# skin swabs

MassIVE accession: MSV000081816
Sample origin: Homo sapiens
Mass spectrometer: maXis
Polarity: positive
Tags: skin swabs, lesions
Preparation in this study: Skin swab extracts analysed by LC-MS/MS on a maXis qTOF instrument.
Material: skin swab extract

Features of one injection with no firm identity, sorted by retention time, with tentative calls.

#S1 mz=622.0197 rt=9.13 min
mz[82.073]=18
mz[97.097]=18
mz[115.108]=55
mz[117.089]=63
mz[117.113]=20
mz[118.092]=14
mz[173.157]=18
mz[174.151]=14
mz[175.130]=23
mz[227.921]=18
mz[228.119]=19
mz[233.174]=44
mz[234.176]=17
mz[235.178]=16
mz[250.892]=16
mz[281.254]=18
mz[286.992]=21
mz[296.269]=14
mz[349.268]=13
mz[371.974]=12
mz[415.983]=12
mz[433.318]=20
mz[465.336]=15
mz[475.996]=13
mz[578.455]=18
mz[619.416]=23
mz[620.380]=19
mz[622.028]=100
Fragments with one fitting formula: 117.113 C4H13N4+.

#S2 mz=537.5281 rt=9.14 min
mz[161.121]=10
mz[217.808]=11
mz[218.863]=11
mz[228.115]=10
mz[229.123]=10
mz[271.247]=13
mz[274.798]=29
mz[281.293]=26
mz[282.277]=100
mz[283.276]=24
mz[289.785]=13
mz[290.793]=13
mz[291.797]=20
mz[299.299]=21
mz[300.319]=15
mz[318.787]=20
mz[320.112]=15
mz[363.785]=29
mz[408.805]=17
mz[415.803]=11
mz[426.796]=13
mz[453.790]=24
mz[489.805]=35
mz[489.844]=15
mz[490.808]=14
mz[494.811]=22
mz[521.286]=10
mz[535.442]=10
Ion formula probably C34H69N2O2+. This scan alone may not settle the call.

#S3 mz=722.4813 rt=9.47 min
mz[115.107]=5
mz[147.099]=6
mz[155.125]=8
mz[266.999]=5
mz[327.075]=20 C18H16O4P+
mz[367.139]=6
mz[383.138]=25
mz[385.149]=9
mz[439.200]=57 C26H32O4P+
mz[440.213]=9
mz[441.210]=8
mz[495.261]=65 C30H40O4P+
mz[496.266]=26
mz[551.323]=41 C34H48O4P+
mz[552.331]=24
mz[607.391]=45 C38H56O4P+
mz[608.401]=12
mz[609.384]=5
mz[663.451]=100 C42H64O4P+ (C2H5NO lost)
mz[664.453]=44
mz[664.540]=8
mz[665.466]=15 C42H66O4P+ (C2H3NO lost)
mz[666.491]=6
mz[680.934]=5
mz[685.420]=20
mz[703.049]=6
mz[705.679]=6
mz[719.017]=6
Ion formula probably C44H69NO5P+.

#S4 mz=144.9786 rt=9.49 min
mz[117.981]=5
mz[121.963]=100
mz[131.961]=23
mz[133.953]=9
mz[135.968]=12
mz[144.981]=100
Likely inorganic or metal-containing ion. This scan alone may not settle the call.

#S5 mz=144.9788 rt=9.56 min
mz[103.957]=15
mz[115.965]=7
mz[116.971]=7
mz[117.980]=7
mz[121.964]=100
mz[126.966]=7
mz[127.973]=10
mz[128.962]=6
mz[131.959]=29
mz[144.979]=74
Likely inorganic or metal-containing ion.

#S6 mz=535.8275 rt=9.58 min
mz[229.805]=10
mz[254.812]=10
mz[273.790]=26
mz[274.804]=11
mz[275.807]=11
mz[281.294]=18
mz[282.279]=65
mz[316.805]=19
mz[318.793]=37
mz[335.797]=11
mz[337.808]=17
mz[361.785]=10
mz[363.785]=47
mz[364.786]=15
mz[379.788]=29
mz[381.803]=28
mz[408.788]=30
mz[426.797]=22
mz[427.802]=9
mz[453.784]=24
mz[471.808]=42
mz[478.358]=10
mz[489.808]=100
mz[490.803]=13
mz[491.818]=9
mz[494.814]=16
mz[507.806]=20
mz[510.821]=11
Losses from the precursor: CH3NO to 490.803, CH2O2 + H2O to 471.808.

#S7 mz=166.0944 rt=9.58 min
mz[124.087]=34 C6H10N3+ (H3NaO lost)
mz[125.071]=100 C6H9N2O+ (H4NNa lost)
mz[137.107]=33
mz[166.094]=40 C6H13N3NaO+ (precursor)
Likely formula C6H13N3O ([M+Na]+, ion C6H13N3NaO+). This scan alone may not settle the call.
Structure candidates for C6H13N3O [M+Na]+, most likely first: N-(2-ethenoxyethyldiazenyl)ethanamine, C=COCCN=NNCC, p=10%; none of these, p=90%

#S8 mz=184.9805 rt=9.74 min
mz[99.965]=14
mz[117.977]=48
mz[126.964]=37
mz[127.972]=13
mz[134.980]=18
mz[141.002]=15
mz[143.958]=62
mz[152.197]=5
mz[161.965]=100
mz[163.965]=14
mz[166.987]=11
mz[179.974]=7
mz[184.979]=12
Likely inorganic or metal-containing ion.

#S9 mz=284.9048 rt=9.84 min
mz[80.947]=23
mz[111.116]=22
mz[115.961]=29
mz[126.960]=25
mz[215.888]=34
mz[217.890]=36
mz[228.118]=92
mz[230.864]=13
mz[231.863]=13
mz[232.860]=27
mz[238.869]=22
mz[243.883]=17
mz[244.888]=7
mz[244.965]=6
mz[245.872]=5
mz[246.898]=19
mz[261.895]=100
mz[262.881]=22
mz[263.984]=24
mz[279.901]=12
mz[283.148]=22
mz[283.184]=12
Likely inorganic or metal-containing ion. This scan alone may not settle the call.

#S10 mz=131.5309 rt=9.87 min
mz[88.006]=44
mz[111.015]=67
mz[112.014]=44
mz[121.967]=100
Likely inorganic or metal-containing ion. This scan alone may not settle the call.

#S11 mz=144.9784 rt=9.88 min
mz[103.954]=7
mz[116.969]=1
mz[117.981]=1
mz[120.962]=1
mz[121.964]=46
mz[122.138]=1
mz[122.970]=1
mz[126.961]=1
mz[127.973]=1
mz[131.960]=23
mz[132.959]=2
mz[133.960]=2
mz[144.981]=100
Likely inorganic or metal-containing ion.

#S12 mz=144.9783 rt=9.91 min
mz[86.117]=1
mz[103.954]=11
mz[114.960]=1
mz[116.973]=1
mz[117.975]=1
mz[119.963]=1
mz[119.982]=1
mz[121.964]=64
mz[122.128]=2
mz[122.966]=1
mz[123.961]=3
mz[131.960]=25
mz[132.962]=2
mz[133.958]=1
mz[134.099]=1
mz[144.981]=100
Likely inorganic or metal-containing ion.

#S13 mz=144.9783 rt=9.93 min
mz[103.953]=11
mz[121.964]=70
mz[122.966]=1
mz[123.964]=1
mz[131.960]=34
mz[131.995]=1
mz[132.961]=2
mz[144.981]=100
Likely inorganic or metal-containing ion.

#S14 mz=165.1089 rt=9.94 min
mz[83.056]=5 C2H8N2Na+ (C4H6N2 lost)
mz[95.061]=4 C5H7N2+ (CH7N2Na lost)
mz[109.073]=4 C4H10N2Na+ (C2H4N2 lost)
mz[123.075]=3
mz[124.098]=6
mz[125.082]=5
mz[147.089]=6
mz[148.084]=17 C6H11N3Na+ (NH3 lost)
mz[149.078]=3 C5H10N4Na+ (CH4 lost)
mz[152.917]=3
mz[165.112]=100 C6H14N4Na+ (precursor)
Ion formula probably C6H14N4Na+. This scan alone may not settle the call.

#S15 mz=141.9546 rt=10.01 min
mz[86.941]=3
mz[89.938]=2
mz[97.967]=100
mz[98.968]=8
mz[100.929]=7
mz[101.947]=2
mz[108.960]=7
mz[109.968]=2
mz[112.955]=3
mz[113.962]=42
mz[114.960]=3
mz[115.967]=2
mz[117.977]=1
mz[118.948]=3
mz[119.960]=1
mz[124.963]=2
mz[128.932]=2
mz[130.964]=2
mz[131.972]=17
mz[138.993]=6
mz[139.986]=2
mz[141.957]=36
Likely inorganic or metal-containing ion.

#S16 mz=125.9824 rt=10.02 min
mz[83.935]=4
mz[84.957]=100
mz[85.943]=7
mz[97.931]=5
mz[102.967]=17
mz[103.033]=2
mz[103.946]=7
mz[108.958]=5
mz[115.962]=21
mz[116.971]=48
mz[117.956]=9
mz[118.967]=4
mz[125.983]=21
Likely inorganic or metal-containing ion.
